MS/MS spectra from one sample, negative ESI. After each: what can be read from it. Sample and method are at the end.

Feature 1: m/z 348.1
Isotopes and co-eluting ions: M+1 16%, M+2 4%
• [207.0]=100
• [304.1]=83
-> Tentatively Ampicillin, CC1(C)SC2C(NC(=O)C(N)c3ccccc3)C(=O)N2C1C(=O)O or a related isomer (C16H19N3O4S, [M-H]-). This scan alone may not settle the call. Observed at 2324 s. Energy setting: 35.
Candidates for C16H19N3O4S [M-H]-, with the chance of each: Ampicillin, CC1(C)SC2C(NC(=O)C(N)c3ccccc3)C(=O)N2C1C(=O)O, p=54% | Penicillin T, CC1(C)SC2C(NC(=O)Cc3ccc(N)cc3)C(=O)N2C1C(=O)O, p=3% | not listed, p=43%

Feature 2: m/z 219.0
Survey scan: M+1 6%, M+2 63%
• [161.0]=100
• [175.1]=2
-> [M-H]- of C8H6Cl2O3; best candidate, uncertain: 2,4-Dichlorophenoxyacetic acid, O=C(O)COc1ccc(Cl)cc1Cl. Likely class: Benzene and substituted derivatives. This scan alone may not settle the call. Observed at 2324 s. Energy setting: 35.
Candidates for C8H6Cl2O3 [M-H]-, with the chance of each: 2,4-Dichlorophenoxyacetic acid, O=C(O)COc1ccc(Cl)cc1Cl, p=61% | 3,4-dichlorophenoxyacetic acid, O=C(O)COc1ccc(Cl)c(Cl)c1, p=4% | not listed, p=35%

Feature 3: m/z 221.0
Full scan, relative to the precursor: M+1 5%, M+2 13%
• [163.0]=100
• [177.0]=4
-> Composition C8H5Cl2O3-; not identified further. The selected precursor is its M+2 isotope peak. Observed at 2334 s. Energy setting: 35.

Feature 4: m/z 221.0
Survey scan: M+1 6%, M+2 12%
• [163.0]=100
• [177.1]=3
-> Composition C8H5Cl2O3-; not identified further. The selected precursor is its M+2 isotope peak. Observed at 2323 s. Energy setting: 35.

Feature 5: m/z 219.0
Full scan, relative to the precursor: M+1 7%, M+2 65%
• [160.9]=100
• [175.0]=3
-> Tentative composition C8H5Cl2O3-. Observed at 2331 s. Energy setting: 35.

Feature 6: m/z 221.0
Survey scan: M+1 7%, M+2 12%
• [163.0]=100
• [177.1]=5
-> Composition C8H5Cl2O3-; not identified further. The selected precursor is its M+2 isotope peak. Observed at 2321 s. Energy setting: 35.

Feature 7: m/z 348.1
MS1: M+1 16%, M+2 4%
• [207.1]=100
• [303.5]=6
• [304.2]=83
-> Tentatively Ampicillin, CC1(C)SC2C(NC(=O)C(N)c3ccccc3)C(=O)N2C1C(=O)O or a related isomer (C16H19N3O4S, [M-H]-). This scan alone may not settle the call. Observed at 2325 s. Energy setting: 35.
Candidates for C16H19N3O4S [M-H]-, with the chance of each: Ampicillin, CC1(C)SC2C(NC(=O)C(N)c3ccccc3)C(=O)N2C1C(=O)O, p=54% | Penicillin T, CC1(C)SC2C(NC(=O)Cc3ccc(N)cc3)C(=O)N2C1C(=O)O, p=3% | not listed, p=43%

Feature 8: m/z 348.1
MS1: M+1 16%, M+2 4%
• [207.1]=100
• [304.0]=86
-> Tentatively Ampicillin, CC1(C)SC2C(NC(=O)C(N)c3ccccc3)C(=O)N2C1C(=O)O or a related isomer (C16H19N3O4S, [M-H]-). This scan alone may not settle the call. Observed at 2322 s. Energy setting: 35.
Candidates for C16H19N3O4S [M-H]-, with the chance of each: Ampicillin, CC1(C)SC2C(NC(=O)C(N)c3ccccc3)C(=O)N2C1C(=O)O, p=54% | Penicillin T, CC1(C)SC2C(NC(=O)Cc3ccc(N)cc3)C(=O)N2C1C(=O)O, p=3% | not listed, p=43%

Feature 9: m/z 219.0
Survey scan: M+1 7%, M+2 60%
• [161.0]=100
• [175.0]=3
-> Tentative composition C8H5Cl2O3-. Observed at 2327 s. Energy setting: 35.

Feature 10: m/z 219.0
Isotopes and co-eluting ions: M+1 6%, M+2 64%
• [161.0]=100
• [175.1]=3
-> Tentative composition C8H5Cl2O3-. Observed at 2320 s. Energy setting: 35.

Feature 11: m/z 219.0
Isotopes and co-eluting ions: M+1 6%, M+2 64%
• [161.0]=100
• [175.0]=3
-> [M-H]- of C8H6Cl2O3; best candidate, uncertain: 2,4-Dichlorophenoxyacetic acid, O=C(O)COc1ccc(Cl)cc1Cl. Observed at 2329 s. Energy setting: 35.
Candidates for C8H6Cl2O3 [M-H]-, with the chance of each: 2,4-Dichlorophenoxyacetic acid, O=C(O)COc1ccc(Cl)cc1Cl, p=56% | not listed, p=44%

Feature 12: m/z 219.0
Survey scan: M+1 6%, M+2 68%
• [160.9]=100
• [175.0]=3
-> Tentative composition C8H5Cl2O3-. This scan alone may not settle the call. Observed at 2335 s. Energy setting: 35.

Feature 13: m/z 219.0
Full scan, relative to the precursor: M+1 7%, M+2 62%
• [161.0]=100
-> Tentative composition C8H5Cl2O3-. Observed at 2332 s. Energy setting: 35.

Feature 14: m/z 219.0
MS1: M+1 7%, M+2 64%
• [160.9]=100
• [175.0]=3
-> Tentative composition C8H5Cl2O3-. Observed at 2322 s. Energy setting: 35.

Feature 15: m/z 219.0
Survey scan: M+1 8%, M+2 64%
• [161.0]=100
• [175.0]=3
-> Tentative composition C8H5Cl2O3-. This scan alone may not settle the call. Observed at 2326 s. Energy setting: 35.

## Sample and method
Listed for the study as a whole: Jatropha curcas, blank sample
Acquired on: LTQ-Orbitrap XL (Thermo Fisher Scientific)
Run details: organism: Jatropha curcas; dev stage: stage 4; tissue: fruit; isolate: KDRI2022_SE15_JC0004
Project: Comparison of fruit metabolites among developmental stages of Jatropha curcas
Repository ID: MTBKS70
